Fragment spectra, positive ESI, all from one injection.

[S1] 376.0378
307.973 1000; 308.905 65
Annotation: Tentatively Prochloraz, CCCN(CCOc1c(Cl)cc(Cl)cc1Cl)C(=O)n1ccnc1 or a related isomer (C15H16Cl3N3O2, [M+H]+). It comes off at 30.6 min. Collision energy 35.
Candidates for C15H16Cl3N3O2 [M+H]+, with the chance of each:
  Prochloraz, CCCN(CCOc1c(Cl)cc(Cl)cc1Cl)C(=O)n1ccnc1 0.47
  something else 0.53
Assigned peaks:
  307.973: C10H9Cl3N3O2+ (C5H8 lost)

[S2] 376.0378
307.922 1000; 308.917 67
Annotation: Tentative composition C15H17Cl3N3O2+. Some main peaks are unassigned, so the spectrum may be mixed. It comes off at 30.5 min. Collision energy 35.

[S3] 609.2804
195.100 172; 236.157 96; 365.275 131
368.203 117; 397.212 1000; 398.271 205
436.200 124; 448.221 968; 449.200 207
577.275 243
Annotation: Tentatively Reserpine, COC(=O)C1C2CC3c4[nH]c5cc(OC)ccc5c4CCN3CC2CC(OC(=O)c2cc(OC)c(OC)c(OC)c2)C1OC (C33H40N2O9, [M+H]+). It comes off at 30.6 min. Collision energy 35.
Candidates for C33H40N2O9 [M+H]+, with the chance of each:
  Reserpine, COC(=O)C1C2CC3c4[nH]c5cc(OC)ccc5c4CCN3CC2CC(OC(=O)c2cc(OC)c(OC)c(OC)c2)C1OC 0.56
  Methoserpidine, COC(=O)C1C2CC3c4[nH]c5ccc(OC)cc5c4CCN3CC2CC(OC(=O)c2cc(OC)c(OC)c(OC)c2)C1OC 0.06
  something else 0.38
Assigned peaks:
  398.271: C25H36NO3+
  397.212: C23H29N2O4+
  195.100: C11H15O3+

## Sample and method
Study organism: Cucurbita maxima
Instrument: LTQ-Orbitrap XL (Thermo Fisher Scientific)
Run details: treatment: raw; tissue: fruit; isolate: KDRI2022_SE67_CM0001; organism: Cucurbita maxima
Dataset: LC-MS analysis of boiled squash
Repository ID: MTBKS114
